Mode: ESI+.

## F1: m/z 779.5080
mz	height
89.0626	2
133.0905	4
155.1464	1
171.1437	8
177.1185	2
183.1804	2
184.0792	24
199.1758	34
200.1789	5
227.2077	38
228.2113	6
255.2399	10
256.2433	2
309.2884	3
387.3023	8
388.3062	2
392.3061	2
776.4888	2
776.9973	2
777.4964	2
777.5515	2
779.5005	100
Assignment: Best ion formula, uncertain: C42H77KO8P+. Another ion of the same compound would help confirm this. Retention time: 9.0 min.

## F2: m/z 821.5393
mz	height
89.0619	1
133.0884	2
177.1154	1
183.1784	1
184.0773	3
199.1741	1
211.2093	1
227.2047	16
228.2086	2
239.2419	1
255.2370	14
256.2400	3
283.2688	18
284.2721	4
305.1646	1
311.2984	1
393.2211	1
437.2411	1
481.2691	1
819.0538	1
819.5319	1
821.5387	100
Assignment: Best ion formula, uncertain: C44H79NaO10P+. Another ion of the same compound would help confirm this. Retention time: 10.5 min.

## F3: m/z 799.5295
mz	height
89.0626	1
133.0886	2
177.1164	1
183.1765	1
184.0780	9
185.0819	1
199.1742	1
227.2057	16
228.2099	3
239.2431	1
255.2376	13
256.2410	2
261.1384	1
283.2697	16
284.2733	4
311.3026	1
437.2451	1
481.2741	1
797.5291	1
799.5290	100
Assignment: The ion is C45H77NaO8P+. Another ion of the same compound would help confirm this. Retention time: 10.5 min.

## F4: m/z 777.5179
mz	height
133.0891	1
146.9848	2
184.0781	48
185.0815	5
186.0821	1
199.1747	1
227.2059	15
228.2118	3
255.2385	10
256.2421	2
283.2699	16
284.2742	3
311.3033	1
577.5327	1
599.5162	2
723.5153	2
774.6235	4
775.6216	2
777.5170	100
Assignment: Best ion formula, uncertain: C43H74N2O8P+. Another ion of the same compound would help confirm this. Retention time: 10.5 min.
Peak formulas, by exact mass: 146.9848: C4H4O4P+; 184.0781: C12H10NO+; 777.5170: C43H74N2O8P+ precursor

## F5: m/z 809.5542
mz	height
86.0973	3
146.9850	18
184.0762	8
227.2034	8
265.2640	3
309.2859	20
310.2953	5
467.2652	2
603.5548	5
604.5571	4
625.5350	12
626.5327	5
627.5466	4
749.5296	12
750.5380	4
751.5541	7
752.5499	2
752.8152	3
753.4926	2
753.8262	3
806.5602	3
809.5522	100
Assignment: Precursor loses C4H8 to 753.4926, C2H4O2 to 749.5296. Low-mass fragments fit 86.0973 C5H12N+. Formula: undetermined. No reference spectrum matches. Retention time: 11.7 min.

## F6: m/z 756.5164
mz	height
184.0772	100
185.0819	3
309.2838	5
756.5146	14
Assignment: Formula candidates: C41H75NO9P+ (score 0.16, explains 85%). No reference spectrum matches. Retention time: 12.0 min.

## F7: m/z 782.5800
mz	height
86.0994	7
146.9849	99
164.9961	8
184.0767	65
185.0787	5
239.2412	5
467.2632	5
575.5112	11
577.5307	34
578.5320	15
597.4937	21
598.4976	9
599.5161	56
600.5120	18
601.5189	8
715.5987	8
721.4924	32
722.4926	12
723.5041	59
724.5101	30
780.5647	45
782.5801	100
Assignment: Likely formula C42H82NO8P ([M+Na]+, ion C42H82NNaO8P+). Class: Glycerophospholipids. Retention time: 12.3 min.
Peak formulas, by exact mass: 146.9849: C4H4O4P+; 184.0767: C12H10NO+; 575.5112: C37H67O4+; 723.5041: C39H73NaO8P+

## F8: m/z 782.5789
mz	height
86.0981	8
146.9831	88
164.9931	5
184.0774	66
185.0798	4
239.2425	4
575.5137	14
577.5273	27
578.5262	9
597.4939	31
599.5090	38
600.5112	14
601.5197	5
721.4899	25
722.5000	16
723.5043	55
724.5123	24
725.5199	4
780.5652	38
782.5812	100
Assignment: Precursor loses C3H9N to 723.5043. Low-mass fragments fit 86.0981 C5H12N+. Formula: undetermined. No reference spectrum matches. Retention time: 12.4 min.

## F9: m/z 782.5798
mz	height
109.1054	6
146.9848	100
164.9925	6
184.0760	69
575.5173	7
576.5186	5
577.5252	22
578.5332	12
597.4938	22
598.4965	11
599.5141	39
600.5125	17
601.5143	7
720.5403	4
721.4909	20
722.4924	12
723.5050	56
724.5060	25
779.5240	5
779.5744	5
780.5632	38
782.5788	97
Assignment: Likely formula C42H82NO8P ([M+Na]+, ion C42H82NNaO8P+). Class: Glycerophospholipids. Retention time: 12.5 min.
Peak formulas, by exact mass: 146.9848: C4H4O4P+; 164.9925: C2H7NaO5P+; 723.5050: C39H73NaO8P+; 782.5788: C42H82NNaO8P+ precursor

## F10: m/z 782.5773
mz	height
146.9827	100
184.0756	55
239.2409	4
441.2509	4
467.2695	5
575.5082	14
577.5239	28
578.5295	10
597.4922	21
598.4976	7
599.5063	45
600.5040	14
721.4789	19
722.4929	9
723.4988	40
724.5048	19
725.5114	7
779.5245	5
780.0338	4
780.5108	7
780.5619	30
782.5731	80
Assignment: Likely the lipid PC 34:1 (C42H82NO8P, [M+Na]+). Retention time: 12.8 min.
Peak formulas, by exact mass: 146.9827: C2H5NaO4P+; 239.2409: C16H31O+; 723.4988: C39H73NaO8P+; 725.5114: C39H75NaO8P+; 782.5731: C42H82NNaO8P+ precursor

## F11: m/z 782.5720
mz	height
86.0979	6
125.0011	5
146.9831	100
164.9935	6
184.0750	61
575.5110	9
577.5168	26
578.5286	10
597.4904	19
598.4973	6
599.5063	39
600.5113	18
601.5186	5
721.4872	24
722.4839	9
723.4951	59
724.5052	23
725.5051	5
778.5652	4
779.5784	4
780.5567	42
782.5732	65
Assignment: Likely the lipid PC 34:1 (C42H82NO8P, [M+Na]+). Retention time: 12.9 min.
Peak formulas, by exact mass: 86.0979: C5H12N+; 164.9935: C2H7NaO5P+; 575.5110: C37H67O4+; 723.4951: C39H73NaO8P+; 725.5051: C39H75NaO8P+; 782.5732: C42H82NNaO8P+ precursor

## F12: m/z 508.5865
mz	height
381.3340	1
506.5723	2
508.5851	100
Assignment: Best ion formula, uncertain: C35H74N+. This scan alone may not settle the call. Retention time: 12.9 min.

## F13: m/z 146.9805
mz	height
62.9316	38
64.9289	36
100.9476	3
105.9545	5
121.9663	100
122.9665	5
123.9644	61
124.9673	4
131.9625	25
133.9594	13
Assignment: Reads as inorganic or metal-containing ion. Retention time: 13.1 min.

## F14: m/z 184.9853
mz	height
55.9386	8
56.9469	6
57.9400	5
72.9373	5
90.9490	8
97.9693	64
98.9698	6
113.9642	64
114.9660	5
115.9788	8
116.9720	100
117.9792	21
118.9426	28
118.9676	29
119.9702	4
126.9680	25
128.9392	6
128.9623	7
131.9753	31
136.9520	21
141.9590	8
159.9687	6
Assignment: Reads as inorganic or metal-containing ion. Retention time: 13.3 min.

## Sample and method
Source given for the study: food metagenome
Acquired on: maXis
Sample: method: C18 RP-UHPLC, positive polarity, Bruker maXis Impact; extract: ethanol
Title: GFOP - Food - Plate5 meat
